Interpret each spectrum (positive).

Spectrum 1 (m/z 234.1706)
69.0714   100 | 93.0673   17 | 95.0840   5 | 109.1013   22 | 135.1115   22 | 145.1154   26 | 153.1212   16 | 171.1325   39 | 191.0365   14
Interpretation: Best ion formula, uncertain: C11H24NO4+. Much of the strong signal is not assigned to this ion. Observed at 18.7 min.

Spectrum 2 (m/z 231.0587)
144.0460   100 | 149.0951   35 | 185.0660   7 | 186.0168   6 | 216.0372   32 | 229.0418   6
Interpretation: Best ion formula, uncertain: C12H11N2OS+. May be an in-source fragment. Much of the strong signal is not assigned to this ion. Observed at 19.1 min.

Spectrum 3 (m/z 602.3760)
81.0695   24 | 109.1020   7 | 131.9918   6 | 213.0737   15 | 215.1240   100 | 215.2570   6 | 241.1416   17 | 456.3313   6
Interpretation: Best ion formula, uncertain: C27H56NO13+. This ion alone may not settle the call. Much of the strong signal is not assigned to this ion. Observed at 18.9 min.

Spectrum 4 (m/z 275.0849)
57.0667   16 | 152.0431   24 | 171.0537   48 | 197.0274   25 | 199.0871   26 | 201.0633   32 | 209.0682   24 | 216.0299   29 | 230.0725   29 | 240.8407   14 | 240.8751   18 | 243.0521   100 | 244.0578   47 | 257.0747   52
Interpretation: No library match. Tentative formulas, best first: C10H15N2O7+, score 0.09. Precursor loses H2O to 257.0747. Observed at 17.7 min.

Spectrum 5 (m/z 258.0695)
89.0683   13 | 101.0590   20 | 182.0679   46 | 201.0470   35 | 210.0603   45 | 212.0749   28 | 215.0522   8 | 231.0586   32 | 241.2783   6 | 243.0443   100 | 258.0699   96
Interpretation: Best ion formula, uncertain: C13H12N3OS+. This ion alone may not settle the call. (p = 0.78). Observed at 18.1 min.
Annotated peaks: 258.0699 precursor; 231.0586 C12H11N2OS+ (loss of HCN); 201.0470 C11H9N2S+ (loss of C2H3NO)

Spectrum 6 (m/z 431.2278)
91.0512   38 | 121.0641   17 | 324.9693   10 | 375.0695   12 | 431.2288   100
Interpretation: Likely formula C19H36O9 ([M+Na]+, ion C19H36NaO9+). This ion alone may not settle the call. (p = 0.70). Observed at 17.4 min.

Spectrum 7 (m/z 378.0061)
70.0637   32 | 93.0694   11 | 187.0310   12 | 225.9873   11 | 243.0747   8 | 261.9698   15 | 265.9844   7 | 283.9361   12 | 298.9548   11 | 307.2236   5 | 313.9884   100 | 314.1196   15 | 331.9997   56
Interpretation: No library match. Formula: undetermined. Precursor loses CH2O2 to 331.9997, CH2O2 + H2O to 313.9884. By mass alone: 70.0637 C4H8N+. Commonly read as 70.0637 (proline immonium), though other structures fit. Observed at 19.1 min.

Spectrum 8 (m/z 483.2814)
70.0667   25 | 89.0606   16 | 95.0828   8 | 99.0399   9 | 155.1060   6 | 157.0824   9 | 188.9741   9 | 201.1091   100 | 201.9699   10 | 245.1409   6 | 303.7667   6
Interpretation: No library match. Formula: undetermined. By mass alone: 89.0606 C4H9O2+, 70.0667 C4H8N+. Commonly read as 89.0606 (polyethylene glycol unit), 70.0667 (proline immonium), though other structures fit. Observed at 16.6 min.

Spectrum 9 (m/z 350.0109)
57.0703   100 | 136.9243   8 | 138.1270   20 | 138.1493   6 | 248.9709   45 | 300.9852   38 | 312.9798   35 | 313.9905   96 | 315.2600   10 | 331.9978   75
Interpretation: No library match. Tentative formulas, best first: C12H9NNaO10+, score 0.67; C7H13NO13P+, score 0.17. If right, neutral C12H9NO10, [M+Na]+. Precursor loses H2O to 331.9978, 2 H2O to 313.9905. By mass alone: 57.0703 C4H9+. Observed at 18.4 min.

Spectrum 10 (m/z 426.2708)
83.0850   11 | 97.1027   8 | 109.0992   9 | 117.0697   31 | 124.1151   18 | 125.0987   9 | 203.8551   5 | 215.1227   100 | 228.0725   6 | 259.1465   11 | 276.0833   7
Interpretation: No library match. Formula: undetermined. By mass alone: 97.1027 C7H13+, 83.0850 C6H11+. Observed at 17.3 min.

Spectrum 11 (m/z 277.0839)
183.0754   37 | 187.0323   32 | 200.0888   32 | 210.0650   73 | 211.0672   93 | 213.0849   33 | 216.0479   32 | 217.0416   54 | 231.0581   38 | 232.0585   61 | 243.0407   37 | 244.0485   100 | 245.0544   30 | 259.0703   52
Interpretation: Best ion formula, uncertain: C13H14N3O2S+. What was isolated is the M+1 isotope of that ion. Observed at 16.5 min.

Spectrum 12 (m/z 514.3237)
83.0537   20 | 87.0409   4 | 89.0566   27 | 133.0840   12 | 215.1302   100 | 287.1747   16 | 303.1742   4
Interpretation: Best ion formula, uncertain: C23H48NO11+. This scan alone may not settle the call. (p = 0.77). Observed at 18.2 min.
Annotated peaks: 133.0840 C6H13O3+

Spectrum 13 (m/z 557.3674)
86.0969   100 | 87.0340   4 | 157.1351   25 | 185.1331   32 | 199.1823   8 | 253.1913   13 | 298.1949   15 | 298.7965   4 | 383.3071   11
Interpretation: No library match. Formula: undetermined. By mass alone: 157.1351 C8H17N2O+, 86.0969 C5H12N+. Commonly read as 86.0969 (leucine or isoleucine immonium), though other structures fit. Observed at 17.7 min.

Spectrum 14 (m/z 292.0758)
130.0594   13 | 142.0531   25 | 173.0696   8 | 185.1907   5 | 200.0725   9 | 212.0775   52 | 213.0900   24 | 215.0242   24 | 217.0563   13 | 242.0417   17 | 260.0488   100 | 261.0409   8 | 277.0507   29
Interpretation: [M+H]+ of C13H13N3O3S; a weak lead is Pyrisulfoxin A, COc1cc(-c2ccccn2)nc(C=NO)c1[S+](C)[O-] or something close to it. (p = 0.52). Observed at 16.6 min.
Structure candidates for C13H13N3O3S [M+H]+, most likely first: Pyrisulfoxin A, COc1cc(-c2ccccn2)nc(C=NO)c1[S+](C)[O-] (36%); COSc1c(OC)cc(-c2ccccn2)nc1C=NO (5%); other (59%)
Annotated peaks: 260.0488 C12H10N3O2S+ (loss of CH4O); 173.0696 C10H9N2O+; 130.0594 C4H8N3O2+

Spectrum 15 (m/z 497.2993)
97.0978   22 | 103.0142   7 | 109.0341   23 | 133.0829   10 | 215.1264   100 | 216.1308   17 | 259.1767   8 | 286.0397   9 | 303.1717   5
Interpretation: Best ion formula, uncertain: C23H45O11+. This scan alone may not settle the call. (p = 0.59). Observed at 18.1 min.
Annotated peaks: 215.1264 C11H19O4+

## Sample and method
Sample origin: Nocardia sp.
Acquired on: 6530A Q-TOF LC/MS
Study design: Extracts of environmental Streptomyces and Nocardia actinobacterial isolates from Mexico were profiled by LC-MS/MS for natural products discovery. The design is a survey of isolates without treatment groups.
Strain: CC227C
Latitude and longitude as deposited: 26.59 N, 102.03 W
Project: Mexican Actinobacterial Isolates
Keywords: Streptomyces, Nocardia, Natural products
